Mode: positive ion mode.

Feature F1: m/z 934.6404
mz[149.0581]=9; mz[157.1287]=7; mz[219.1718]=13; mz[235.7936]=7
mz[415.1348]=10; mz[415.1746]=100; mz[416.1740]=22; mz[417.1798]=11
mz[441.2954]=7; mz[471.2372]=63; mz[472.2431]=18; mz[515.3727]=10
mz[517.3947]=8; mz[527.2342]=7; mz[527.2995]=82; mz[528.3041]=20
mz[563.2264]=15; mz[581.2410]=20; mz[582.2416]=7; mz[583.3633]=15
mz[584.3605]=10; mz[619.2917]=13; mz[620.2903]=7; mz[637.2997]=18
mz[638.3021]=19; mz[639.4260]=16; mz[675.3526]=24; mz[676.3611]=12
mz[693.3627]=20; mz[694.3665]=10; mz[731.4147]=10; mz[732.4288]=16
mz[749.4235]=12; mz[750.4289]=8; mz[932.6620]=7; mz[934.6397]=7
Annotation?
[M+NH4]+ of C56H84O10, probably CC(C)(C)c1cc(CCC(=O)OCC(CO)(COC(=O)CCc2cc(C(C)(C)C)c(O)c(C(C)(C)C)c2)COC(=O)CCc2cc(C(C)(C)C)c(O)c(C(C)(C)C)c2)cc(C(C)(C)C)c1O. A better scan would help confirm this. (p = 0.70). Retention time: 8.6 min.
Candidates for C56H84O10 [M+NH4]+, with the chance of each: CC(C)(C)c1cc(CCC(=O)OCC(CO)(COC(=O)CCc2cc(C(C)(C)C)c(O)c(C(C)(C)C)c2)COC(=O)CCc2cc(C(C)(C)C)c(O)c(C(C)(C)C)c2)cc(C(C)(C)C)c1O, p=70%; none of these, p=30%
Fragment ions: 415.1348 = C29H19O3+; 415.1746 = C23H27O7+; 471.2372 = C27H35O7+; 515.3727 = C32H51O5+; 527.2995 = C31H43O7+; 581.2410 = C32H37O10+; 583.3633 = C35H51O7+; 584.3605 = C34H50NO7+; 637.2997 = C36H45O10+; 639.4260 = C39H59O7+; 676.3611 = C40H52O9+•; 693.3627 = C40H53O10+; 749.4235 = C44H61O10+ (C12H27N lost); 934.6397 = C56H88NO10+ precursor

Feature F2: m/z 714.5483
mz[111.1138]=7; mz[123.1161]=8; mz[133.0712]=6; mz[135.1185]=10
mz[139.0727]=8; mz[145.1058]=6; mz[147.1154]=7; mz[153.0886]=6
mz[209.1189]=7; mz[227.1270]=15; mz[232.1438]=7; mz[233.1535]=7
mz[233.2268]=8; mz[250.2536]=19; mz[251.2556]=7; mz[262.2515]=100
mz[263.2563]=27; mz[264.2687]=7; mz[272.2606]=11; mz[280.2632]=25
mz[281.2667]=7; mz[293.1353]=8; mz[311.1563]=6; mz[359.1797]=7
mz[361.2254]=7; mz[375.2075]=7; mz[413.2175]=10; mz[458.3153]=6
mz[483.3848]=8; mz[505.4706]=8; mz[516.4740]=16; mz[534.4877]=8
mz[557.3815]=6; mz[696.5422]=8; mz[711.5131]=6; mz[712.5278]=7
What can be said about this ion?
Probably HexCer 34:2;O3, C40H75NO9, as [M+H]+. (p = 0.74). Retention time: 8.5 min.
Fragment ions: 123.1161 = C9H15+; 227.1270 = C12H19O4+; 233.1535 = C15H21O2+; 233.2268 = C17H29+; 250.2536 = C17H32N+; 262.2515 = C18H32N+; 264.2687 = C18H34N+; 280.2632 = C18H34NO+; 534.4877 = C34H64NO3+ (C6H12O6 lost); 696.5422 = C40H74NO8+ (H2O lost)

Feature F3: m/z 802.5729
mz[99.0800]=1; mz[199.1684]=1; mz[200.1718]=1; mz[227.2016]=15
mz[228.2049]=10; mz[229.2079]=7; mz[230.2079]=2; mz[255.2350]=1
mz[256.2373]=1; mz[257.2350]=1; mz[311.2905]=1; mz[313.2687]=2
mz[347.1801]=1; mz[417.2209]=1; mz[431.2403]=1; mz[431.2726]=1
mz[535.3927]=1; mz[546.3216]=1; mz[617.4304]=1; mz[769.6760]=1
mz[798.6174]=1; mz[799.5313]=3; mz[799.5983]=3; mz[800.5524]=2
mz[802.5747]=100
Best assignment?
Tentative composition C42H82NaO12+. The selected precursor is its M+1 isotope peak. Retention time: 8.8 min.

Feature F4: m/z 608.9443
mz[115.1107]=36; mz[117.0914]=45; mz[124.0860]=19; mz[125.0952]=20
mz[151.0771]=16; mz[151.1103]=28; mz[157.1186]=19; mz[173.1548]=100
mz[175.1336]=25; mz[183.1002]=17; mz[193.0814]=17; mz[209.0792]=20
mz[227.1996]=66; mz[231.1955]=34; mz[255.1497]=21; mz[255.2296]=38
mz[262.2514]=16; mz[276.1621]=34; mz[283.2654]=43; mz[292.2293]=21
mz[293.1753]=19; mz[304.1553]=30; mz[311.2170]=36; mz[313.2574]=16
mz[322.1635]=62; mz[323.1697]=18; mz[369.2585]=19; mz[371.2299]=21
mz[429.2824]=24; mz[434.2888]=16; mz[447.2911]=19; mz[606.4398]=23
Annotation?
Low-mass fragments fit 173.1548 C10H21O2+, 117.0914 C6H13O2+. Retention time: 8.5 min.

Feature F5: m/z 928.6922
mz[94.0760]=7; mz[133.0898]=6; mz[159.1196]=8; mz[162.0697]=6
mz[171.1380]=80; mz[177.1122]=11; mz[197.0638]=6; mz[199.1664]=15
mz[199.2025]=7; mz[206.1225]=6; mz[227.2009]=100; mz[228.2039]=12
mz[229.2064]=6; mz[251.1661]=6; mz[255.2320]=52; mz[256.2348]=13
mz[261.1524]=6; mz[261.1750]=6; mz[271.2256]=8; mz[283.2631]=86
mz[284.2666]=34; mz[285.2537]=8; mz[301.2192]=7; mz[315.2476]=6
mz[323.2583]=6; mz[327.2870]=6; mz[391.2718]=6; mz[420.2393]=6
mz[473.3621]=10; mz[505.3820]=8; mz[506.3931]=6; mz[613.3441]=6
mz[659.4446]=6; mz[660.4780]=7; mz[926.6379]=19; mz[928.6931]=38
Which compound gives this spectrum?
C48H98NO15+; most likely C48H94O15 as [M+NH4]+. No structure assigned. Likely class: Glycerolipids. A better scan would help confirm this. (p = 0.89). Retention time: 8.7 min.
Candidates for C48H94O15 [M+NH4]+, with the chance of each: CCCCCCCCCCCC(=O)OCCOCCOCCOCCOCCOCCOCCOCCOCCOCCOCCOCCOC(=O)CCCCCCCCCCC, p=43%; CCCCCCCCCCCCCC(=O)OCCOCCOCCOCCOCCOCCOCCOCCOCCOCCOCCOCCOC(=O)CCCCCCCCC (in silico), p=4%; none of these, p=53%
Fragment ions: 171.1380 = C10H19O2+; 177.1122 = C8H17O4+; 227.2009 = C14H27O2+; 255.2320 = C16H31O2+; 271.2256 = C16H31O3+; 283.2631 = C18H35O2+; 323.2583 = C20H35O3+; 420.2393 = C23H34NO6+; 473.3621 = C30H49O4+; 505.3820 = C38H49+; 928.6931 = C48H98NO15+ precursor

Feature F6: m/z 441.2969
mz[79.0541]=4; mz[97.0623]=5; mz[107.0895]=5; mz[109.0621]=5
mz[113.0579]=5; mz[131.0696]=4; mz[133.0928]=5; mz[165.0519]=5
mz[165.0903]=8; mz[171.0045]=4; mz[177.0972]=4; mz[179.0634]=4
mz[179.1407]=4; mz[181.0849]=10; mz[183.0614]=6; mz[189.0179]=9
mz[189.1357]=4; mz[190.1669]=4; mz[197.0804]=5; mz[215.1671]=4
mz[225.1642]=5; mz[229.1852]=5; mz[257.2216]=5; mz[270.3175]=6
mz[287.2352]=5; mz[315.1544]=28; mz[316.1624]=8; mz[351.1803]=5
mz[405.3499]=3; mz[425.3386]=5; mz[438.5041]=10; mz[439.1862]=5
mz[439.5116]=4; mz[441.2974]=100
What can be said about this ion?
C26H42NaO4+; most likely C26H42O4 as [M+Na]+. No structure assigned. Retention time: 8.6 min.

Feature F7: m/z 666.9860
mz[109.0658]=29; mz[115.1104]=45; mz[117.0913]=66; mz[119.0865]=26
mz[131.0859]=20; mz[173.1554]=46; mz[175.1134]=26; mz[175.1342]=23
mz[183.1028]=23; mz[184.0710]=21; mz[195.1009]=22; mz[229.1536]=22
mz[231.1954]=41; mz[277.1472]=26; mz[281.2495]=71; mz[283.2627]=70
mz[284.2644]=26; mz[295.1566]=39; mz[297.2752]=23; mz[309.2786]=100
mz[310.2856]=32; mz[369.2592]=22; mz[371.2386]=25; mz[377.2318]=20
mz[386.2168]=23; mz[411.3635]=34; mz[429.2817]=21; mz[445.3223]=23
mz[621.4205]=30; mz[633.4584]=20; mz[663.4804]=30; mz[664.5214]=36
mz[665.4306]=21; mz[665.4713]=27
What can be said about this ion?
Low-mass fragments fit 131.0859 C10H11+, 119.0865 C9H11+, 117.0913 C6H13O2+, 109.0658 C7H9O+. Retention time: 8.8 min.

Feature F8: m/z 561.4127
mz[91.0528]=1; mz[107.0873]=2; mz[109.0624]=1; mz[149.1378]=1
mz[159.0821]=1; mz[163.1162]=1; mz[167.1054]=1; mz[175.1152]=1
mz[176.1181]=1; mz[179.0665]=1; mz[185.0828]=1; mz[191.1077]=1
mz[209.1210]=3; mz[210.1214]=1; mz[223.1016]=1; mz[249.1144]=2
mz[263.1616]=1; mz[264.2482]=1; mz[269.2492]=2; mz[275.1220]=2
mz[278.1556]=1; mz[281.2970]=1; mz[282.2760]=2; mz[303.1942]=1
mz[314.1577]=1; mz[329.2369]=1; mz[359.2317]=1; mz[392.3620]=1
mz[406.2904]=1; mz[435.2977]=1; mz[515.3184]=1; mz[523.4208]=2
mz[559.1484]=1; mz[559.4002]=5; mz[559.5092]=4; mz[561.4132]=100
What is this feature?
Tentative composition C32H58NaO6+. Another ion of the same compound would help confirm this. Retention time: 8.9 min.

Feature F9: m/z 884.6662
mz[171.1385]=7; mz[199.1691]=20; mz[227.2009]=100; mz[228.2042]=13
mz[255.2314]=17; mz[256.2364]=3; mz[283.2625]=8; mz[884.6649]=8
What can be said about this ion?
C46H94NO14+; most likely C46H90O14 as [M+NH4]+. No structure assigned. (p = 0.94). Retention time: 8.8 min.
Candidates for C46H90O14 [M+NH4]+, with the chance of each: CCCCCCCCCCCC(=O)OCCOCCOCCOCCOCCOCCOCCOCCOCCOCCOCCOC(=O)CCCCCCCCCCC, p=30%; CCCCCCCCCCCCCC(=O)OCCOCCOCCOCCOCCOCCOCCOCCOCCOCCOCCOC(=O)CCCCCCCCC (in silico), p=8%; none of these, p=62%
Fragment ions: 171.1385 = C10H19O2+; 199.1691 = C12H23O2+; 227.2009 = C14H27O2+; 255.2314 = C16H31O2+; 283.2625 = C18H35O2+; 884.6649 = C46H94NO14+ precursor

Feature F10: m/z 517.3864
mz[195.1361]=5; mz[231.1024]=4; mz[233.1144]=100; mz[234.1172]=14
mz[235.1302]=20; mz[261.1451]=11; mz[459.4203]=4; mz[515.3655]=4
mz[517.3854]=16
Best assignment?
C30H54NaO5+; most likely C30H54O5 as [M+Na]+. No structure assigned. (p = 0.84). Retention time: 8.7 min.
Fragment ions: 195.1361 = C10H20NaO2+; 233.1144 = C12H18NaO3+; 235.1302 = C12H20NaO3+; 261.1451 = C14H22NaO3+; 517.3854 = C30H54NaO5+ precursor

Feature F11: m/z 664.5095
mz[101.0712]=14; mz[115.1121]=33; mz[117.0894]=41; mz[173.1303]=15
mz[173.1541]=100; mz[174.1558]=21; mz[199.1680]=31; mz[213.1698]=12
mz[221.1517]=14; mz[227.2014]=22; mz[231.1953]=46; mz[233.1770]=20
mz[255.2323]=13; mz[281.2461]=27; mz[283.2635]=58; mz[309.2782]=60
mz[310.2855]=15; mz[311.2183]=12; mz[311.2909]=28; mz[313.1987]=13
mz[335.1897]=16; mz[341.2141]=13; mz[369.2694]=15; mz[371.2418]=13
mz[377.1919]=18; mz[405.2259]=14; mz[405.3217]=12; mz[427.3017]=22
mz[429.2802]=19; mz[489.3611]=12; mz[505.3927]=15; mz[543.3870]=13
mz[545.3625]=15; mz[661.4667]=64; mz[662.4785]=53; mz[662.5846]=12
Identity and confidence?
Low-mass fragments fit 173.1541 C10H21O2+, 115.1121 C7H15O+, 101.0712 C4H9N2O+. Retention time: 8.8 min.

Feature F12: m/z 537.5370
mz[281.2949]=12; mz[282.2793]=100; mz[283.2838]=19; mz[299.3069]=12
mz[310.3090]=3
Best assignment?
[M+H]+ of C34H68N2O2; a weak lead is N-[2-(hexadecanoylamino)ethyl]hexadecanamide, CCCCCCCCCCCCCCCC(=O)NCCNC(=O)CCCCCCCCCCCCCCC or something close to it. Likely class: Fatty Acyls. (p = 0.66). Retention time: 8.7 min.
Candidates for C34H68N2O2 [M+H]+, with the chance of each: N-[2-(hexadecanoylamino)ethyl]hexadecanamide, CCCCCCCCCCCCCCCC(=O)NCCNC(=O)CCCCCCCCCCCCCCC, p=66%; none of these, p=34%
Fragment ions: 281.2949 = C18H37N2+; 282.2793 = C18H36NO+; 299.3069 = C18H39N2O+

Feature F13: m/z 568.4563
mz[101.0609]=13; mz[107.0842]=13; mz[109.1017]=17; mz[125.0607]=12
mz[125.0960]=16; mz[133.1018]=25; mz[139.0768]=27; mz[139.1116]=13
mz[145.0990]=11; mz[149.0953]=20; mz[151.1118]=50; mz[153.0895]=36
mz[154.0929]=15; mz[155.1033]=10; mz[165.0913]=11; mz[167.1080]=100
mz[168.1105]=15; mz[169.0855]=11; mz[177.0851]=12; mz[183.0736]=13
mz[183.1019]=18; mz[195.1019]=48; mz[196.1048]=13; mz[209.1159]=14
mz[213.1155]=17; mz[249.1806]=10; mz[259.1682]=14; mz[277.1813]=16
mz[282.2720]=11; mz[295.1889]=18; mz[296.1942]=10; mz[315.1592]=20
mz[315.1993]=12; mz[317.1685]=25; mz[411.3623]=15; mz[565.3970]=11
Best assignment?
C33H62NO6+; most likely C33H58O6 as [M+NH4]+. No structure assigned. Retention time: 8.6 min.

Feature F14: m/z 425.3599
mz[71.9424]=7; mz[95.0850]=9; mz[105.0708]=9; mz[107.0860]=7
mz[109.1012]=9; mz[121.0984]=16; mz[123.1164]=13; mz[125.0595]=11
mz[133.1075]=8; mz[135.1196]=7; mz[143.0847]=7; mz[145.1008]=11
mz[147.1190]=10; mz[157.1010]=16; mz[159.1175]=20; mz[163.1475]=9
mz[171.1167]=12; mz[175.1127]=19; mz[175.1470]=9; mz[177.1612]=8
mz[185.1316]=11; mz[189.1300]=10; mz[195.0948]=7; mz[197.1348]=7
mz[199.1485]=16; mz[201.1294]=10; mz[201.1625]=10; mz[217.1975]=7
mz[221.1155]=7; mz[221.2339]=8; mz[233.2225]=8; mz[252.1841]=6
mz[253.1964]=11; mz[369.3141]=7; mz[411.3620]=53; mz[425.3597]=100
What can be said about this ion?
Tentative composition C24H50NaO4+. Another ion of the same compound would help confirm this. Retention time: 8.5 min.

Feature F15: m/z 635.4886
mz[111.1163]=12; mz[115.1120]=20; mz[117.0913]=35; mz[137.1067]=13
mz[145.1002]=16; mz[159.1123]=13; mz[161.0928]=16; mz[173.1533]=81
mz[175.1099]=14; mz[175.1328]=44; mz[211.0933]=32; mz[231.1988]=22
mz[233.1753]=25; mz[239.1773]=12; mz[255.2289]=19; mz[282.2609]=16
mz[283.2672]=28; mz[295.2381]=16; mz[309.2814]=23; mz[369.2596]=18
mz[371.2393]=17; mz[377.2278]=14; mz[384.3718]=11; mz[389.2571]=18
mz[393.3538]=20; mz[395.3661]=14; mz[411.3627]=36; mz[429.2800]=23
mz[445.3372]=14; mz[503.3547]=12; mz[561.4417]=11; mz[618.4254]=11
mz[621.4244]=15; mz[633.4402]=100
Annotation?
Tentative composition C38H67O7+. A better scan would help confirm this. Retention time: 8.7 min.

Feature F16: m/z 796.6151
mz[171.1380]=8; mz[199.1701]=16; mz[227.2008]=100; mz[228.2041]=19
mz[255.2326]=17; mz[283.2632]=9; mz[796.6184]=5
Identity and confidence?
[M+NH4]+ of C42H82O12; a weak lead is CCCCCCCCCCCC(=O)OCCOCCOCCOCCOCCOCCOCCOCCOCCOC(=O)CCCCCCCCCCC or something close to it. (p = 0.59). Retention time: 8.8 min.
Candidates for C42H82O12 [M+NH4]+, with the chance of each: CCCCCCCCCCCC(=O)OCCOCCOCCOCCOCCOCCOCCOCCOCCOC(=O)CCCCCCCCCCC, p=59%; CCCCCCCCCCCCCC(=O)OCCOCCOCCOCCOCCOCCOCCOCCOCCOC(=O)CCCCCCCCC (in silico), p=3%; none of these, p=38%
Fragment ions: 171.1380 = C10H19O2+; 199.1701 = C12H23O2+; 227.2008 = C14H27O2+; 255.2326 = C16H31O2+; 283.2632 = C18H35O2+; 796.6184 = C42H86NO12+ precursor

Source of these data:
Sample origin: Homo sapiens
Acquired on: maXis
Preparation in this study: Skin sampled with 50% ethanol-soaked cotton swabs, extracted with 100% methanol, internal standards sulfamethizole and sulfachloropyridazine; reverse-phase C18 LC-MS, ESI positive, maXis Impact HD.
Side: Left
Treatment: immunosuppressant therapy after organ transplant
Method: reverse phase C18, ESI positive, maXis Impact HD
Time: lab visit
Clinical group: transplant recipients, chronic illness
Extract: methanol 100%
Material: hand skin swab
Study: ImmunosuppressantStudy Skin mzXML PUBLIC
